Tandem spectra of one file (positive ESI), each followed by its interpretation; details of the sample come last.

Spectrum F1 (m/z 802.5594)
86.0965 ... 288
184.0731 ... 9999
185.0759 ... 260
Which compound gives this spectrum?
Best ion formula, uncertain: C43H81NO10P+. Retention time: 270 s. Collision energy 30.
Assigned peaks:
m/z 184.0731 C5H15NO4P+

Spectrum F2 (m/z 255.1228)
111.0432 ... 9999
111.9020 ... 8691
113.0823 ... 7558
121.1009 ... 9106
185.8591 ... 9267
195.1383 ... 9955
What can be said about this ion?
Best ion formula, uncertain: C13H19O5+. This ion alone may not settle the call. The spectrum may be mixed. Retention time: 270 s. Collision energy 30.
Assigned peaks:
m/z 111.0432 C6H7O2+
m/z 121.1009 C9H13+

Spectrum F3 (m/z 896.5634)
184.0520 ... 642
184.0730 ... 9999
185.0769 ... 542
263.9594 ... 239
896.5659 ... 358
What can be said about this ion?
Best ion formula, uncertain: C48H83NO12P+. Retention time: 270 s. Collision energy 30.
Assigned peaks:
m/z 184.0730 C5H15NO4P+
m/z 896.5659 C48H83NO12P+ precursor

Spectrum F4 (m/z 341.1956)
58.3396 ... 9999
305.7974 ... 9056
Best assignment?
Best ion formula, uncertain: C18H29O6+. This ion alone may not settle the call. Some main peaks are unassigned, so the spectrum may be mixed. The spectrum may be mixed. Retention time: 270 s. Collision energy 30.

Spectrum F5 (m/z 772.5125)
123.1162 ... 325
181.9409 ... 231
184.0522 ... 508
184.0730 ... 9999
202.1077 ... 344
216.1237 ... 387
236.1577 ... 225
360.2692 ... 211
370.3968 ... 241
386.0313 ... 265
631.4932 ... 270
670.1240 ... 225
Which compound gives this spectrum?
Likely formula C41H74NO10P ([M+H]+, ion C41H75NO10P+). Class: Glycerophospholipids. Retention time: 270 s. Collision energy 30.
Assigned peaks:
m/z 184.0730 C5H15NO4P+

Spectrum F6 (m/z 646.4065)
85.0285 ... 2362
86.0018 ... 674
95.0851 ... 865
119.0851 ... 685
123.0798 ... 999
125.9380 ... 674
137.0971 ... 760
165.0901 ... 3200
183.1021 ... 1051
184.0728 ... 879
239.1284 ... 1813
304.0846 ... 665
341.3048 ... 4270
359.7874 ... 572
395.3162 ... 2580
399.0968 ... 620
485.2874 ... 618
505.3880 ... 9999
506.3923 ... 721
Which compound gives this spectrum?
Best ion formula, uncertain: C33H61NO9P+. Retention time: 271 s. Collision energy 30.
Assigned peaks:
m/z 85.0285 C4H5O2+
m/z 95.0851 C7H11+
m/z 119.0851 C9H11+
m/z 123.0798 C8H11O+
m/z 165.0901 C10H13O2+
m/z 183.1021 C10H15O3+
m/z 184.0728 C5H15NO4P+
m/z 341.3048 C21H41O3+
m/z 485.2874 C22H46O9P+
m/z 505.3880 C31H53O5+

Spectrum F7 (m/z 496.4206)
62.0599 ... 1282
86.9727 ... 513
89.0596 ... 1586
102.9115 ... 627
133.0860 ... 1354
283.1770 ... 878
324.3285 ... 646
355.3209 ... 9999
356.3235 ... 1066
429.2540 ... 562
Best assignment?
Best ion formula, uncertain: C26H58NO7+. This spectrum alone may not be enough to confirm it. Some main peaks are unassigned, so the spectrum may be mixed. The spectrum may be mixed. Retention time: 273 s. Collision energy 30.

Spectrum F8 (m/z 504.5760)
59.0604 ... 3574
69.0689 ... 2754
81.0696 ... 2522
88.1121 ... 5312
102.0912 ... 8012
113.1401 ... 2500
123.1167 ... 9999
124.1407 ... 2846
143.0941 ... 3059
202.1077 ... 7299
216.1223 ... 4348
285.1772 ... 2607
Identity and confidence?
By mass alone: 123.1167 C9H15+, 102.0912 C5H12NO+, 88.1121 C5H14N+, 81.0696 C6H9+, 59.0604 C2H7N2+. No confident formula. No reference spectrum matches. The spectrum may be mixed. Retention time: 273 s. Collision energy 30.

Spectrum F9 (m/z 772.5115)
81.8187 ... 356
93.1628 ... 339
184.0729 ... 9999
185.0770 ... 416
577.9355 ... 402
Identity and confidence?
Likely the lipid PS 35:3 (C41H74NO10P, [M+H]+). Retention time: 277 s. Collision energy 30.
Assigned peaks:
m/z 184.0729 C5H15NO4P+

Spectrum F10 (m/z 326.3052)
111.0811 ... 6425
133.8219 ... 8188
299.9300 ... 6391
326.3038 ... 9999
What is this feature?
Best ion formula, uncertain: C20H40NO2+. The spectrum may be mixed. Retention time: 277 s. Collision energy 30.

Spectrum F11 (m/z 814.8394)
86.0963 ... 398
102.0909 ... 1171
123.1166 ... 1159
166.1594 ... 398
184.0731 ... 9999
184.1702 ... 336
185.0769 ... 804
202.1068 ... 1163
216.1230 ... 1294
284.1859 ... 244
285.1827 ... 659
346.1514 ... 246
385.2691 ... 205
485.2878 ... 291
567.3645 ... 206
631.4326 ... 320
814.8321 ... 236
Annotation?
By mass alone: 123.1166 C9H15+, 102.0909 C5H12NO+. No confident formula. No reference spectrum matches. The spectrum may be mixed. Retention time: 279 s. Collision energy 30.

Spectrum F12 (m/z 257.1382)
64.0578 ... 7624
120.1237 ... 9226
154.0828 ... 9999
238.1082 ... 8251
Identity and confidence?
Best ion formula, uncertain: C13H21O5+. This ion alone may not settle the call. The spectrum may be mixed. Retention time: 279 s. Collision energy 30.

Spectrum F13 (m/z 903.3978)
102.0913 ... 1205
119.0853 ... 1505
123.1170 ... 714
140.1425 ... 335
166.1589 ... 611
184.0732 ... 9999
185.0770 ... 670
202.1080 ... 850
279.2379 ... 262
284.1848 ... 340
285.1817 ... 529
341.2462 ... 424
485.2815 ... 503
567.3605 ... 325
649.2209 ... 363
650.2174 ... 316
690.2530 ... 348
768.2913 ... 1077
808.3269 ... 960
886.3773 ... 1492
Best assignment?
By mass alone: 166.1589 C11H20N+, 123.1170 C9H15+, 119.0853 C9H11+, 102.0913 C5H12NO+. No confident formula. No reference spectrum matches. Retention time: 280 s. Collision energy 30.

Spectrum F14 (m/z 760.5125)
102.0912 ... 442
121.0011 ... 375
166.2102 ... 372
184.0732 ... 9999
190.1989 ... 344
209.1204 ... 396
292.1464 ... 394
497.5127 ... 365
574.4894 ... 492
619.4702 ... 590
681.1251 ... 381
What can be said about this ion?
Likely formula C40H74NO10P ([M+H]+, ion C40H75NO10P+). Retention time: 281 s. Collision energy 30.
Assigned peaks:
m/z 102.0912 C5H12NO+
m/z 184.0732 C5H15NO4P+
m/z 619.4702 C34H68O7P+

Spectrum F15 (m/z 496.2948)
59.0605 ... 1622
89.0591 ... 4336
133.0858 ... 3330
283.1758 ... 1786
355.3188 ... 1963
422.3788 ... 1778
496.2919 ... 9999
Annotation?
Best ion formula, uncertain: C28H44NNaO3P+. This ion alone may not settle the call. The spectrum may be mixed. Retention time: 282 s. Collision energy 30.

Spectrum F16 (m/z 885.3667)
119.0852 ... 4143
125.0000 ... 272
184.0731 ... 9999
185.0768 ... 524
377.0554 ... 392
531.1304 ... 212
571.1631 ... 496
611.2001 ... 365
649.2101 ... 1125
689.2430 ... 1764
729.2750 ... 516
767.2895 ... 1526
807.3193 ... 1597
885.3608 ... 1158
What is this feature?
By mass alone: 119.0852 C9H11+. No confident formula. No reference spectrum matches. The spectrum may be mixed. Retention time: 283 s. Collision energy 30.

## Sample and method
Organism or sample type: Caenorhabditis elegans
Acquired on: Thermo Orbitrap ID-X Tribrid
Material: whole worms (day 1 adults)
Time: day 1 adult
Genotype: wild type
Medium: NGM plates with OP50, 51 mM NaCl
Method: positive mode lipidomics, C18
Sample: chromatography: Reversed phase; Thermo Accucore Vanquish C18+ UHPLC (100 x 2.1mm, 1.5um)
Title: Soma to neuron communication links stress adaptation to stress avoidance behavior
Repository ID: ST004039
